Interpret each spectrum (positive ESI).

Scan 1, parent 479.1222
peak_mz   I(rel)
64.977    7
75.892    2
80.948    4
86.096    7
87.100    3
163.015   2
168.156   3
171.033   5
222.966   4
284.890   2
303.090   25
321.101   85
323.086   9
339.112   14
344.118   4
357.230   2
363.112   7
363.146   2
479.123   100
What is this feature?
Neutral losses: C6H8O6 to 303.090. Low-mass fragments fit 86.096 C5H12N+.

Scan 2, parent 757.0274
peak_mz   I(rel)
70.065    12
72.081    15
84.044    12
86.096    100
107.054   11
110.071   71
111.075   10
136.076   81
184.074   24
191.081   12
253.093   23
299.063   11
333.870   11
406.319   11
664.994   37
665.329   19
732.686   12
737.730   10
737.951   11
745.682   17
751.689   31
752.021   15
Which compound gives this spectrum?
Low-mass fragments fit 136.076 C8H10NO+, 110.071 C5H8N3+, 86.096 C5H12N+, 84.044 C4H6NO+, 72.081 C4H10N+, 70.065 C4H8N+. Often a marker: 136.076 (tyrosine immonium), 110.071 (histidine immonium); isomers are possible.

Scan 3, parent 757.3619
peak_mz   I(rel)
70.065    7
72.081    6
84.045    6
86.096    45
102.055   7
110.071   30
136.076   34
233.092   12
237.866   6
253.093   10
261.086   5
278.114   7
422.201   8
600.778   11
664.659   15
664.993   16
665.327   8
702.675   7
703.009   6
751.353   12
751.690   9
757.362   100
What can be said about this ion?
Low-mass fragments fit 136.076 C8H10NO+, 110.071 C5H8N3+, 102.055 C4H8NO2+, 86.096 C5H12N+, 84.045 C4H6NO+, 72.081 C4H10N+, 70.065 C4H8N+. Often a marker: 136.076 (tyrosine immonium), 110.071 (histidine immonium), 86.096 (leucine or isoleucine immonium); isomers are possible.

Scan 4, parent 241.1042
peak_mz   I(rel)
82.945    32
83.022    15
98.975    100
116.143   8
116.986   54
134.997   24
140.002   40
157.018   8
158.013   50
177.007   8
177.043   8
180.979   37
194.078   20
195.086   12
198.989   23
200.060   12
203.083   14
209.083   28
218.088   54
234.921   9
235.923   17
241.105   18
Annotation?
Not annotated.

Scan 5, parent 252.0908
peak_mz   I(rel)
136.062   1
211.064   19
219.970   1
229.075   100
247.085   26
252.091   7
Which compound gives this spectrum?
Likely metal adduct ion.

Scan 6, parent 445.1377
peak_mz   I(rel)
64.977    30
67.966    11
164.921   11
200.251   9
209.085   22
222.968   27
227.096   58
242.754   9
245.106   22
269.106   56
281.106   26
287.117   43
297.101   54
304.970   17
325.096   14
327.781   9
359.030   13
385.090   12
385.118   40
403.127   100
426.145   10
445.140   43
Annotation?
Neutral losses: C2H2O to 403.127, C2H4O2 to 385.118, C6H8O6 to 269.106.

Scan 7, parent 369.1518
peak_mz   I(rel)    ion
64.977    2
80.948    2
123.042   5         C5H8NaO2+
137.057   2         C6H10NaO2+
139.953   1
181.011   2
181.084   4         C8H14NaO3+ loss of C8H12O5
183.063   2         C7H12NaO4+ loss of C9H14O4
193.120   43        C10H18NaO2+ loss of C6H8O6
197.079   3         C8H14NaO4+ loss of C8H12O4
199.021   9         C6H8NaO6+ loss of C10H18O2
217.032   2         C6H10NaO7+ loss of C10H16O
237.109   6         C11H18NaO4+ loss of C5H8O4
252.990   2
254.946   3
284.990   2
295.151   1
309.033   1
326.968   3
327.041   2
351.139   1
369.152   100       C16H26NaO8+ (precursor)
Which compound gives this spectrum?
Likely formula C16H26O8 ([M+Na]+, ion C16H26NaO8+).

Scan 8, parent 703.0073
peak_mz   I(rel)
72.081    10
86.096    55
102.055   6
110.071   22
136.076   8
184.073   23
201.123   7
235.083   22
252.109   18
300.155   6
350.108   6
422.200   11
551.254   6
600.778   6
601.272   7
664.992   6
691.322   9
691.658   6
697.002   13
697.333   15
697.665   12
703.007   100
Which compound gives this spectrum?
Low-mass fragments fit 136.076 C8H10NO+, 110.071 C5H8N3+, 102.055 C4H8NO2+, 86.096 C5H12N+, 72.081 C4H10N+. Often a marker: 136.076 (tyrosine immonium), 110.071 (histidine immonium); isomers are possible.

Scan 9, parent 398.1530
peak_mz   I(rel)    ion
172.097   8         C8H14NO3+
210.037   3
221.107   6         C15H13N2+ loss of C6H11NO3S
253.080   97        C15H13N2S+ loss of C6H11NO3
279.095   16        C17H15N2S+ loss of C4H9NO3
398.153   100       C21H24N3O3S+ (precursor)
What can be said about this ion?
Likely O=C(O)COCCN1CCN(C2=Nc3ccccc3Sc3ccccc32)CC1 (C21H23N3O3S, [M+H]+). Likely class: Benzothiazepines.
Ranked candidates for C21H23N3O3S [M+H]+: 0.75 O=C(O)COCCN1CCN(C2=Nc3ccccc3Sc3ccccc32)CC1; 0.25 none of these

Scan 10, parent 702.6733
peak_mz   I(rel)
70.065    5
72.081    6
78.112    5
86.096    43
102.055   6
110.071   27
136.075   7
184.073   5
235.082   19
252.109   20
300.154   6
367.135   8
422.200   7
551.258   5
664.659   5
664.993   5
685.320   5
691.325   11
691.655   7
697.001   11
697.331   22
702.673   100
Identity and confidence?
Low-mass fragments fit 136.075 C8H10NO+, 110.071 C5H8N3+, 102.055 C4H8NO2+, 86.096 C5H12N+, 72.081 C4H10N+, 70.065 C4H8N+. Often a marker: 136.075 (tyrosine immonium), 110.071 (histidine immonium); isomers are possible.

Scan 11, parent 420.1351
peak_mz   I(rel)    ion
64.977    1
104.993   1
157.848   1
168.063   4         C6H11NNaO3+
210.107   1         C10H16N3S+
244.262   1
253.080   4         C15H13N2S+ loss of C6H10NNaO3
270.175   1
279.095   4         C17H15N2S+ loss of C4H8NNaO3
322.137   4
378.931   1
420.135   100       C21H23N3NaO3S+ (precursor)
Best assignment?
[M+Na]+ of C21H23N3O3S; best candidate, uncertain: O=C(O)COCCN1CCN(C2=Nc3ccccc3Sc3ccccc32)CC1. Likely class: Benzothiazepines. Another ion of the same compound would help confirm this.

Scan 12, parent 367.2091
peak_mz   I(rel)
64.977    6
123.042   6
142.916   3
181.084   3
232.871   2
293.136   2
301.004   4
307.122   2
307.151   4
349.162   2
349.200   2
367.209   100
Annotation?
Ion formula probably C18H32NaO6+.

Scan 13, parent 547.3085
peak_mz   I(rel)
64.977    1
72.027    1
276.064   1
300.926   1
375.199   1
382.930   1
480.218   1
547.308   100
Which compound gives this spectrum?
Ion formula probably C25H48NaO11+. Another ion of the same compound would help confirm this.

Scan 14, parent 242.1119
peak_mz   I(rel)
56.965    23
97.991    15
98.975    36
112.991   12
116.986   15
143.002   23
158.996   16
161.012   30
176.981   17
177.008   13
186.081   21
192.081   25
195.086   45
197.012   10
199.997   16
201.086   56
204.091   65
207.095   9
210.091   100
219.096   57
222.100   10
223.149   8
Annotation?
No annotation.

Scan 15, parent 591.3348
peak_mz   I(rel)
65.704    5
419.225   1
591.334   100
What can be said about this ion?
Ion formula probably C27H52NaO12+. Another ion of the same compound would help confirm this.
